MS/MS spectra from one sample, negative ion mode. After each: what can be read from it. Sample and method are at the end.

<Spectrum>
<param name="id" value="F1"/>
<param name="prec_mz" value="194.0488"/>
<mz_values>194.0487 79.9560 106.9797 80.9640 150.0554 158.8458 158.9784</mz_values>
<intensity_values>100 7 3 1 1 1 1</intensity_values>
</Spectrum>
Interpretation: [M-H]- of C6H13NO4S, probably MES, O=S(=O)(O)CCN1CCOCC1. Estimated probability 0.89. tR 326 s. Energy setting: 30.
Peak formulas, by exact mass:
  80.9640 HO3S- (C6H11NO lost)
  106.9797 C2H3O3S- (C4H9NO lost)
  194.0487 C6H12NO4S- (precursor)
Chance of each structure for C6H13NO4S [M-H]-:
  MES, O=S(=O)(O)CCN1CCOCC1: 0.89
  other: 0.11

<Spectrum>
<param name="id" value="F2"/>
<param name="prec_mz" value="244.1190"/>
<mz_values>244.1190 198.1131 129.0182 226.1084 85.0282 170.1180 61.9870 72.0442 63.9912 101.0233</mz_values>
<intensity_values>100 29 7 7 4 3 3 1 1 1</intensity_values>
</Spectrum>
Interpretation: Losses from the precursor: C2H2O3 to 170.1180. Small ions: 170.1180 C9H16NO2-, 85.0282 C4H5O2-. tR 443 s. Energy setting: 30.

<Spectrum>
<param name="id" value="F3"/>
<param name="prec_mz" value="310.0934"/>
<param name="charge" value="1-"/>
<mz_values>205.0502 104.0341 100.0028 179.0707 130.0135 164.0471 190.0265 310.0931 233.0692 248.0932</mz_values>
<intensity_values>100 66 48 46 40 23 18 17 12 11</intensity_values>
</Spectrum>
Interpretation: Composition C14H16NO7-; not identified further. Class: Carboxylic acids and derivatives. Estimated probability 1.00. tR 352 s. Energy setting: 30.
Peak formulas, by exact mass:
  100.0028 C3H2NO3-
  104.0341 C3H6NO3-
  130.0135 C4H4NO4- (C10H12O3 lost)
  164.0471 C9H8O3-•
  179.0707 C10H11O3- (C4H5NO4 lost)
  190.0265 C10H6O4-•
  310.0931 C14H16NO7- (precursor)

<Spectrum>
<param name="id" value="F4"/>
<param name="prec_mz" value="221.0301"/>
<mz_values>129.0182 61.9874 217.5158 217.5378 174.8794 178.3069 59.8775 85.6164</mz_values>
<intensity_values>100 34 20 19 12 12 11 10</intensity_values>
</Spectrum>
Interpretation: Ion formula probably C7H9O8-. Much of the strong signal is not assigned to this ion. tR 598 s. Energy setting: 30.

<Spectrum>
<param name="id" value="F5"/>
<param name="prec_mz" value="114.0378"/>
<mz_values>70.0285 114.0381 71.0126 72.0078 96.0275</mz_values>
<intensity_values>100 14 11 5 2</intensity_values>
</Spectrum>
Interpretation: Not annotated. The spectrum may be mixed. tR 518 s. Energy setting: 30.

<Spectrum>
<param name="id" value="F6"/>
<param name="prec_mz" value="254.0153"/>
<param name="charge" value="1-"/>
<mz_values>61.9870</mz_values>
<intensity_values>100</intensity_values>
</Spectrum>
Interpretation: Reads as inorganic or metal-containing ion. Estimated probability 0.65. tR 323 s. Energy setting: 30.

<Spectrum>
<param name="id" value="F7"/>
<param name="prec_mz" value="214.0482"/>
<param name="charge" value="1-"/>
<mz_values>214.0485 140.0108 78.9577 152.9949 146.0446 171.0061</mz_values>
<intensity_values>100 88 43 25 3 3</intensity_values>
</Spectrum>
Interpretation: Tentative formulas, best first: C5H13NO6P-, score 0.90. If right, neutral C5H14NO6P, [M-H]-. If C5H13NO6P-: main product ions: 152.9949 C3H6O5P-, 140.0108 C2H7NO4P-, 78.9577 O3P-. tR 527 s. Energy setting: 30.

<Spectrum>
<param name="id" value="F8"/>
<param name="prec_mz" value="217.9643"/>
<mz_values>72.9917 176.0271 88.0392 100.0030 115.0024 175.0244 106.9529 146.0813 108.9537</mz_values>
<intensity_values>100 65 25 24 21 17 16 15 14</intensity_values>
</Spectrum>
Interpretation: No annotation. tR 374 s. Energy setting: 30.

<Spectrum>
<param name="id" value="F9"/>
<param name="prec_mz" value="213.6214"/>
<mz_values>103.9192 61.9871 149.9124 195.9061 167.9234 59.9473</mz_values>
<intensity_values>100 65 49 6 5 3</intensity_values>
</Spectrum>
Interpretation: Reads as inorganic or metal-containing ion. Estimated probability 0.80. The spectrum may be mixed. tR 139 s. Energy setting: 30.

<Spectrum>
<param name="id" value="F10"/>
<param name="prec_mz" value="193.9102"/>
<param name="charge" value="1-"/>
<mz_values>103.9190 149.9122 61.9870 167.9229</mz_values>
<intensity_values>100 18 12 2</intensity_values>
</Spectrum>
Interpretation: Reads as inorganic or metal-containing ion. Estimated probability 0.80. The spectrum may be mixed. tR 764 s. Energy setting: 30.

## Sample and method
Organism: Arabidopsis thaliana
Acquired on: Thermo Q Exactive HF hybrid Orbitrap
Preparation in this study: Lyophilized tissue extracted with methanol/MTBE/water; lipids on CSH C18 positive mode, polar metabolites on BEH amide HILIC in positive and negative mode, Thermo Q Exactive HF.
Method: HILIC amide, negative mode
Material: plant tissue
Data set: Arabidopsis Nit1 knockout metabolomics
Accession: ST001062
